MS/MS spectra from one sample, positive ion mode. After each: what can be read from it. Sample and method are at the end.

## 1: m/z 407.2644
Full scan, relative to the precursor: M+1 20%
• 84.0813;8 [C5H10N+]
• 120.0811;10 [C8H10N+]
• 129.1024;100 [C6H13N2O+]
• 130.1056;3
• 147.1127;3
• 231.1478;4
• 243.1690;3
• 259.1429;2
• 260.1954;12
• 261.2016;1
• 270.1829;1
• 276.1693;9
• 294.1818;5 [C15H24N3O3+]
• 407.2693;2 [C21H35N4O4+ (precursor)]
ID: [M+H]+ of C21H34N4O4; a weak lead is Lys-Phe-Leu, CC(C)CC(NC(=O)C(Cc1ccccc1)NC(=O)C(N)CCCCN)C(=O)O or something close to it. RT 8.0 min. Collision energy 30.
Chance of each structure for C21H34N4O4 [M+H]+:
- Lys-Phe-Leu, CC(C)CC(NC(=O)C(Cc1ccccc1)NC(=O)C(N)CCCCN)C(=O)O (8%)
- Lys-Phe-Ile, CCC(C)C(NC(=O)C(Cc1ccccc1)NC(=O)C(N)CCCCN)C(=O)O (5%)
- something else (87%)

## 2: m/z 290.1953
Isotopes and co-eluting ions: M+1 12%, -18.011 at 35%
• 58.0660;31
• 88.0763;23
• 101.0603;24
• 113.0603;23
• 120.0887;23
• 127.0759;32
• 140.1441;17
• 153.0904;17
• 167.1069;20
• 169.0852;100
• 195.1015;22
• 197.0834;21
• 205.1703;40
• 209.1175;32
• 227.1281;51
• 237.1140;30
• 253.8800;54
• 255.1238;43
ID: Ion formula probably C14H28NO5+. This spectrum alone may not be enough to confirm it. Much of the strong signal is not assigned to this ion. RT 8.1 min. Collision energy 30.

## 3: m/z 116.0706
• 56.0503;15 [C3H6N+]
• 69.0707;12
• 69.8936;4
• 70.0657;47 [C4H8N+]
• 71.0499;10 [C4H7O+]
• 72.0452;59 [C3H6NO+]
• 74.0608;11 [C3H8NO+]
• 84.0447;27 [C4H6NO+]
• 84.9605;100
• 86.0970;4
• 88.0763;63 [C4H10NO+]
• 97.0654;4
• 99.0453;3
• 102.9708;3
• 116.0711;39 [C5H10NO2+ (precursor)]
ID: Likely formula C5H9NO2 ([M+H]+, ion C5H10NO2+). RT 8.1 min. Collision energy 30.

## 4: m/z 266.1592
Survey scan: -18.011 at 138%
• 57.0709;25 [C4H9+]
• 58.0660;30 [C3H8N+]
• 59.0498;22 [C3H7O+]
• 61.0293;24 [C2H5O2+]
• 62.9311;22
• 71.0499;39 [C4H7O+]
• 81.0707;34 [C6H9+]
• 83.0862;28 [C6H11+]
• 95.0863;33 [C7H11+]
• 101.0603;45 [C5H9O2+]
• 109.1014;36 [C8H13+]
• 111.0810;56 [C7H11O+]
• 121.1011;32 [C9H13+]
• 123.0804;34 [C8H11O+]
• 135.1161;31
• 153.1875;22
• 157.0852;58
• 159.1158;37
• 173.1330;24
• 175.0963;44 [C8H15O4+]
• 213.1117;100
• 221.1642;37
• 224.9236;22
• 231.1213;76
• 237.9090;33
ID: Ion formula probably C11H24NO6+. RT 8.1 min. Collision energy 30.

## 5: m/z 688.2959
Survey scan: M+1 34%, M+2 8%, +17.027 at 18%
• 54.0215;3
• 62.9775;3
• 70.0656;100 [C4H8N+]
• 76.0225;8 [C2H6NS+]
• 86.0970;22 [C5H12N+]
• 114.0553;4
• 129.1025;3
• 130.0495;5 [C5H8NO3+]
• 147.0770;19 [C5H11N2O3+]
• 156.0483;6 [C7H10NOS+]
• 169.8529;3
• 173.0752;17 [C7H13N2OS+]
• 183.1495;57 [C10H19N2O+]
• 184.1505;3
• 201.0686;13 [C6H11N5OS+•]
• 211.1452;34 [C11H19N2O2+]
• 227.0664;4
• 234.9917;5 [C7H7O7S+]
• 244.0934;8 [C9H14N3O5+]
• 245.0766;10 [C7H11N5O5+•]
• 254.1872;4
• 262.1042;54 [C9H16N3O6+]
• 280.1292;7
• 286.1196;14
• 296.1393;5
• 314.1158;18
• 326.1690;92
• 327.1767;10
• 375.1853;8
• 429.1784;23
• 454.2319;6 [C20H32N5O7+]
• 472.2419;28 [C20H34N5O8+]
• 516.4606;4
• 652.6330;4
ID: Ion formula probably C28H46N7O11S+. RT 8.0 min. Collision energy 30.

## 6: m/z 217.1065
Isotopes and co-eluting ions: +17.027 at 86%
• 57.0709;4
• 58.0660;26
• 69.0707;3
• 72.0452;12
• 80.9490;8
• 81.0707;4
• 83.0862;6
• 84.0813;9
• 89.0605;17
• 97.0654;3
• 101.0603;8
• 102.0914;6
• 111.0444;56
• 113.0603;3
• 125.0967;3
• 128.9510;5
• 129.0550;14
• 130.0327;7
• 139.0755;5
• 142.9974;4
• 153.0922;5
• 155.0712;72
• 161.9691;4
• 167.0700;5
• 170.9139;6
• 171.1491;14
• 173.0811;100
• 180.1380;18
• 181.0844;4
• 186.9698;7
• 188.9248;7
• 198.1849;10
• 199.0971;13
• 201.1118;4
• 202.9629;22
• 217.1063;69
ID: Mass differences fit H2O to 199.0971. Low-mass fragments fit 155.0712 C8H11O3+, 129.0550 C6H9O3+, 111.0444 C6H7O2+, 101.0603 C5H9O2+, 89.0605 C4H9O2+, 84.0813 C5H10N+, 83.0862 C6H11+, 72.0452 C3H6NO+. No formula scored well. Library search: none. RT 7.9 min. Collision energy 30.

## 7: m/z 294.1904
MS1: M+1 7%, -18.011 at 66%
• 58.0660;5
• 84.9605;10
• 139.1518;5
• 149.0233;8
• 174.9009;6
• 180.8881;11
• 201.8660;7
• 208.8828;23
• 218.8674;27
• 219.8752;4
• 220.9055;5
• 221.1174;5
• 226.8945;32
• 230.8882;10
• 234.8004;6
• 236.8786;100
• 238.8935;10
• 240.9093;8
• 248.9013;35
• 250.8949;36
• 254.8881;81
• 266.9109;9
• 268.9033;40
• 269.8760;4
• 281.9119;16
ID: Reads as inorganic or metal-containing ion. RT 8.0 min. Collision energy 30.

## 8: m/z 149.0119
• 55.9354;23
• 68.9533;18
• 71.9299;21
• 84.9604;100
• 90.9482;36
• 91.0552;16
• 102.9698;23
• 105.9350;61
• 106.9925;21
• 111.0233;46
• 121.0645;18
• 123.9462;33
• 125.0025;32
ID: Reads as inorganic or metal-containing ion. RT 7.9 min. Collision energy 30.

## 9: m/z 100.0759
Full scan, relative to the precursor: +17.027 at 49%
• 55.0553;7 [C4H7+]
• 56.0502;1 [C3H6N+]
• 57.0709;1 [C4H9+]
• 58.0295;4 [C2H4NO+]
• 59.0498;1 [C3H7O+]
• 69.0342;3 [C4H5O+]
• 71.0499;1 [C4H7O+]
• 72.0452;2 [C3H6NO+]
• 81.0700;1
• 83.0862;11
• 100.0760;100 [C5H10NO+ (precursor)]
ID: Ion formula probably C5H10NO+. RT 8.1 min. Collision energy 30.

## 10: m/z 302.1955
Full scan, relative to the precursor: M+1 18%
• 57.0709;85 [C4H9+]
• 58.0655;30 [C3H8N+]
• 61.0112;63
• 67.9738;31
• 71.0863;100 [C5H11+]
• 75.0265;41
• 75.9609;32
• 83.0862;54 [C6H11+]
• 85.1018;77 [C6H13+]
• 91.0585;46
• 93.0376;50
• 95.0160;39
• 97.0654;83 [C6H9O+]
• 113.0603;34 [C6H9O2+]
• 117.0738;64
• 137.0965;67 [C9H13O+]
• 165.0908;63 [C10H13O2+]
• 183.1027;33 [C10H15O3+]
• 207.1015;57 [C12H15O3+]
• 212.2234;36
• 221.1174;38 [C13H17O3+]
• 225.1125;34 [C12H17O4+]
• 249.1140;66
• 267.1220;53
• 274.8509;45
ID: Ion formula C15H28NO5+; adduct and structure open. This scan alone may not settle the call. RT 8.0 min. Collision energy 30.

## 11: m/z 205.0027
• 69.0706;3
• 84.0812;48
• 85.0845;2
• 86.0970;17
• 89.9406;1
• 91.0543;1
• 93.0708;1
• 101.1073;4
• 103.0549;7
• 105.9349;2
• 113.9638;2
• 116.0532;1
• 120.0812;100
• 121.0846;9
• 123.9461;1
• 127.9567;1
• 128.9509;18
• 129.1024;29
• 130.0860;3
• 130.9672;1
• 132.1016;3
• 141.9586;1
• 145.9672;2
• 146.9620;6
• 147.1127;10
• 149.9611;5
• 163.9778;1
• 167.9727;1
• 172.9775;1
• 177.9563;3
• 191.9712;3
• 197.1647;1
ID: Likely iron adduct ion: FeC5H11NO4+. RT 8.0 min. Collision energy 30.

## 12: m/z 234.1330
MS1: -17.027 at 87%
• 55.0552;4 [C4H7+]
• 57.0709;12 [C4H9+]
• 58.0660;13
• 81.9241;5
• 86.0970;19
• 89.0605;7 [C4H9O2+]
• 90.9457;4
• 95.0863;5 [C7H11+]
• 97.0654;7 [C6H9O+]
• 104.0716;9
• 111.0444;19 [C6H7O2+]
• 113.0603;8 [C6H9O2+]
• 115.0765;6 [C6H11O2+]
• 121.1011;5 [C9H13+]
• 139.0755;9 [C8H11O2+]
• 153.0904;8
• 155.0712;18 [C8H11O3+]
• 163.0754;6 [C10H11O2+]
• 166.0242;5
• 167.0700;11 [C9H11O3+]
• 170.1178;14 [C9H16NO2+]
• 171.1027;8 [C9H15O3+]
• 173.0810;66 [C8H13O4+]
• 179.1062;16
• 188.0731;7
• 189.1393;5
• 190.1250;9
• 199.0957;18
• 217.1060;100
• 218.1110;5
ID: Ion formula C10H20NO5+; adduct and structure open. RT 7.9 min. Collision energy 30.

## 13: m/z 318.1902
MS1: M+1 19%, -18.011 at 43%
• 57.0710;100 [C4H9+]
• 58.0660;24 [C3H8N+]
• 63.0084;28 [CH3O3+]
• 65.9580;22
• 71.0863;85 [C5H11+]
• 77.0237;23 [C2H5O3+]
• 85.1018;24 [C6H13+]
• 87.0451;22 [C4H7O2+]
• 88.0763;42 [C4H10NO+]
• 97.0473;23
• 99.0444;24 [C5H7O2+]
• 115.0765;36 [C6H11O2+]
• 139.0756;43 [C8H11O2+]
• 153.0904;31
• 169.0871;33 [C9H13O3+]
• 205.1202;23
• 225.1125;31 [C12H17O4+]
ID: Ion formula probably C15H28NO6+. This scan alone may not settle the call. RT 8.1 min. Collision energy 30.

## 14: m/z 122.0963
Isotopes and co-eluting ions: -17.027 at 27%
• 79.0550;3 [C6H7+]
• 80.0503;2 [C5H6N+]
• 81.0700;1 [C6H9+]
• 90.9037;4
• 94.0657;2 [C6H8N+]
• 95.0494;1
• 96.0450;1
• 105.0338;1
• 107.0733;1 [C7H9N+•]
• 122.0969;100 [C8H12N+ (precursor)]
ID: Ion formula C8H12N+; adduct and structure open. RT 8.0 min. Collision energy 30.
Chance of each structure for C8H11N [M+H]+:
- 2,4,6-Trimethylpyridine, Cc1cc(C)nc(C)c1 (45%)
- something else (55%)

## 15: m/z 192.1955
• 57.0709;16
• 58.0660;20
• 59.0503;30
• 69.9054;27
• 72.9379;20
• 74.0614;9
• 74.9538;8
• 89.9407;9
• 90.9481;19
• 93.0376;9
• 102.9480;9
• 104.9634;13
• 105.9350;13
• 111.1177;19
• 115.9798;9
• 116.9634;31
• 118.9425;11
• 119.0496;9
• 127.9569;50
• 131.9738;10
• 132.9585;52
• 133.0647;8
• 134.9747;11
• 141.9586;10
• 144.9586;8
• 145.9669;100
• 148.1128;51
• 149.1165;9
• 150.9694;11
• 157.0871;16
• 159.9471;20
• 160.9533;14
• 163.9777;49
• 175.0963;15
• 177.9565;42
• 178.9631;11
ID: Likely formula C10H22O2 ([M+NH4]+, ion C10H26NO2+). Much of the strong signal is not assigned to this ion. RT 8.1 min. Collision energy 30.

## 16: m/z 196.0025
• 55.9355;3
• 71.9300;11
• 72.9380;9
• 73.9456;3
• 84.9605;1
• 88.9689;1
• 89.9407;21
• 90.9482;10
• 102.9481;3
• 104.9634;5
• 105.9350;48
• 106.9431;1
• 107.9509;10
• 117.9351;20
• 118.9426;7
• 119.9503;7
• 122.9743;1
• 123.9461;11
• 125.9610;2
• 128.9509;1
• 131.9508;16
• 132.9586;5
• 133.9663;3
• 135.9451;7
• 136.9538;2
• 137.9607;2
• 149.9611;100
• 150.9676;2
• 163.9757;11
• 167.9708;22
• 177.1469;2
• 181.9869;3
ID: Reads as inorganic or metal-containing ion. RT 8.0 min. Collision energy 30.

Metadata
Source: Homo sapiens
MS platform: Agilent 6545 QTOF
Extract: 80% methanol
Material: breast cancer cells
Genotype: KDM2B knockdown (shKDM2B)
Strain: MDA-MB-231
Sample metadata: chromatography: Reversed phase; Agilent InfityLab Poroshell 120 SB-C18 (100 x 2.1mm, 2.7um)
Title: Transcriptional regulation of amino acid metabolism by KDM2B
